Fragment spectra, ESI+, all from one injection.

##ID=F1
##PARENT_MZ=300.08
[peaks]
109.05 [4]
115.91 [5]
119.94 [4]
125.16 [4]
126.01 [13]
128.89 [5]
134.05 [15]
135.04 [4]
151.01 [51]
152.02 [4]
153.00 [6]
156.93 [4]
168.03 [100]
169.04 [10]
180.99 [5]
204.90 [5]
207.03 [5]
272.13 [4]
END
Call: [M+H]+ of C10H13N5O4S; best candidate, uncertain: Thioguanosine, Nc1nc(S)c2ncn(C3OC(CO)C(O)C3O)c2n1. (p = 0.57). It comes off at 1.1 min.
Candidates for C10H13N5O4S [M+H]+, with the chance of each: Thioguanosine, Nc1nc(S)c2ncn(C3OC(CO)C(O)C3O)c2n1: 0.57 | Nc1[nH]c(=S)nc2c1ncn2C1OC(CO)C(O)C1O: 0.04 | none of these: 0.39

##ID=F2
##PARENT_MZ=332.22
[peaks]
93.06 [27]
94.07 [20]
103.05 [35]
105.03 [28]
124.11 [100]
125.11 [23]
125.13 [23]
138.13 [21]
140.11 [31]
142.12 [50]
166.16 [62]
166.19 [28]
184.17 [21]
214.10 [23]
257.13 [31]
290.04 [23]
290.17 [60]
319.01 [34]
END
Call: Composition C20H30NO3+; not identified further. It comes off at 3.0 min.

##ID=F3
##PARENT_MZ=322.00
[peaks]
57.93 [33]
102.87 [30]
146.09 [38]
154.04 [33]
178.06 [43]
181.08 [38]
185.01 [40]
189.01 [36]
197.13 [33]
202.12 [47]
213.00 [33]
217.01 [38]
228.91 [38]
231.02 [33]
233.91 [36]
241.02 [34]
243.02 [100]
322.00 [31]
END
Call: Ion formula probably C14H9ClNO4S+. This ion alone may not settle the call. It comes off at 3.1 min.

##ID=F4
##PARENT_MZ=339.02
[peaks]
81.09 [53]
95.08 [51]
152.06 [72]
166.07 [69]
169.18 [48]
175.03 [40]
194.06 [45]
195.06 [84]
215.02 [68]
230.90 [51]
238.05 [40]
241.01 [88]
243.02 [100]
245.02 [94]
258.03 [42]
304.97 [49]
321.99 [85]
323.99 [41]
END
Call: [M+H]+ of C14H11ClN2O4S; best candidate, uncertain: chlorthalidone, NS(=O)(=O)c1cc(C2(O)NC(=O)c3ccccc32)ccc1Cl. (p = 0.61). It comes off at 3.2 min.
Candidates for C14H11ClN2O4S [M+H]+, with the chance of each: chlorthalidone, NS(=O)(=O)c1cc(C2(O)NC(=O)c3ccccc32)ccc1Cl: 0.61 | NS(=O)(=O)c1ccc(C2(O)NC(=O)c3ccccc32)cc1Cl: 0.07 | none of these: 0.32

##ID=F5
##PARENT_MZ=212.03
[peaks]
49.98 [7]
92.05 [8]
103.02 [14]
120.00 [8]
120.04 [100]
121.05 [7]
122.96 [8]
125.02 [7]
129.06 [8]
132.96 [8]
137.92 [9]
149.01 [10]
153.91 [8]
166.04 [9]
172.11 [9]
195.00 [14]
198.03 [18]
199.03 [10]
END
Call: Ion formula probably C7H6N3O5+. It comes off at 3.4 min.

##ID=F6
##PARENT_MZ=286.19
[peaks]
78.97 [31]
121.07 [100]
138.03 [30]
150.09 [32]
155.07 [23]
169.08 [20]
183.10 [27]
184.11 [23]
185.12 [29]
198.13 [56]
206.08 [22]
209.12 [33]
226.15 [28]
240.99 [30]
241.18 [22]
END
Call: [M+H]+ of C17H23N3O; best candidate, uncertain: Mepyramine, COc1ccc(CN(CCN(C)C)c2ccccn2)cc1. (p = 0.56). It comes off at 3.5 min.
Candidates for C17H23N3O [M+H]+, with the chance of each: Mepyramine, COc1ccc(CN(CCN(C)C)c2ccccn2)cc1: 0.56 | none of these: 0.44

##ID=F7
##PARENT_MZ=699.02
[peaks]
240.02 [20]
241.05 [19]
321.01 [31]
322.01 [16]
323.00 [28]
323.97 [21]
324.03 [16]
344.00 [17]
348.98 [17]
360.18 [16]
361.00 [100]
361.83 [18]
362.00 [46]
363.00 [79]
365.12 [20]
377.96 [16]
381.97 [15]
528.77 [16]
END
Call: [2M+Na]+ of C14H11ClN2O4S; best candidate, uncertain: chlorthalidone, NS(=O)(=O)c1cc(C2(O)NC(=O)c3ccccc32)ccc1Cl. This ion alone may not settle the call. (p = 0.63). It comes off at 3.6 min.

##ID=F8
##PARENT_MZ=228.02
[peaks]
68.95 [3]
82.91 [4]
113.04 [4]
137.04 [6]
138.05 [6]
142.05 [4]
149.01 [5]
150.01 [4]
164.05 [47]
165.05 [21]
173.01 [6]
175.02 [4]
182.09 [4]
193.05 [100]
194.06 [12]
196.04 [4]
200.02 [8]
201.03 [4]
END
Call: Ion formula probably C13H7ClNO+. Possibly formed in the source. (p = 0.63). It comes off at 3.9 min.

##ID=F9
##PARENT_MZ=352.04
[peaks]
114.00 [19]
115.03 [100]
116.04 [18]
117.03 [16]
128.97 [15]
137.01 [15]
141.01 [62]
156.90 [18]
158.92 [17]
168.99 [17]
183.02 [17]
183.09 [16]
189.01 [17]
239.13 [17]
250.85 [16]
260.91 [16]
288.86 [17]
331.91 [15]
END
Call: [M+H]+ of C14H13N3O4S2; best candidate, uncertain: Meloxicam, Cc1cnc(NC(=O)C2=C(O)c3ccccc3S(=O)(=O)N2C)s1. (p = 0.60). It comes off at 5.3 min.
Candidates for C14H13N3O4S2 [M+H]+, with the chance of each: Meloxicam, Cc1cnc(NC(=O)C2=C(O)c3ccccc3S(=O)(=O)N2C)s1: 0.75 | Cc1csc(NC(=O)C2=C(O)c3ccccc3S(=O)(=O)N2C)n1: 0.04 | COC1=C(C(=O)Nc2ncc(C)s2)NS(=O)(=O)c2ccccc21 (in silico): 0.03 | none of these: 0.18

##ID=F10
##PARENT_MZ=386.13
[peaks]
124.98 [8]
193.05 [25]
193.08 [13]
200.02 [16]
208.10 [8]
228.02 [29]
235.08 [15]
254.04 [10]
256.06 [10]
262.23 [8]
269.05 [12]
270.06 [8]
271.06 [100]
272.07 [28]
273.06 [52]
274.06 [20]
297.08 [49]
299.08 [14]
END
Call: Ion formula probably C20H21ClN3O3+. (p = 0.55). It comes off at 5.5 min.
Candidates for C20H20ClN3O3 [M+H]+, with the chance of each: Tepoxalin, COc1ccc(-n2nc(CCC(=O)N(C)O)cc2-c2ccc(Cl)cc2)cc1: 0.30 | none of these: 0.70

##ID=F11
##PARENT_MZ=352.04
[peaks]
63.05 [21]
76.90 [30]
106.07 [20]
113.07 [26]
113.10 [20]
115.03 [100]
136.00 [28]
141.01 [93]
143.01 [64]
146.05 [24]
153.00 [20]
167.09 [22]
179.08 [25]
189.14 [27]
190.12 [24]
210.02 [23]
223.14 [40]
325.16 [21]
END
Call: [M+H]+ of C14H13N3O4S2; best candidate, uncertain: Meloxicam, Cc1cnc(NC(=O)C2=C(O)c3ccccc3S(=O)(=O)N2C)s1. Class: Benzothiazines. (p = 0.60). It comes off at 7.8 min.
Candidates for C14H13N3O4S2 [M+H]+, with the chance of each: Meloxicam, Cc1cnc(NC(=O)C2=C(O)c3ccccc3S(=O)(=O)N2C)s1: 0.80 | none of these: 0.20

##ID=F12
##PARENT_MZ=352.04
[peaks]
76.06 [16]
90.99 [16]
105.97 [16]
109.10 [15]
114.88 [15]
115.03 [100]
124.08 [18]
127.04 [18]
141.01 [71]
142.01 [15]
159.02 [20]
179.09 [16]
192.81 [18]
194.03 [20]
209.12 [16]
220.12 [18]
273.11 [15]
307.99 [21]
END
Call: [M+H]+ of C14H13N3O4S2; best candidate, uncertain: Meloxicam, Cc1cnc(NC(=O)C2=C(O)c3ccccc3S(=O)(=O)N2C)s1. It comes off at 8.4 min.

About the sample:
MS platform: maXis
Study design: A library of known pharmacologically active compounds was pooled by plate row and analysed by LC-MS/MS to build reference spectra for a spectral library. Each run holds a pool of compounds from one library stock plate, with no biological comparison.
Dose: 10 µM
Run type: standard
Extract: methanol
Title: NIH Pharmacologically Active Library
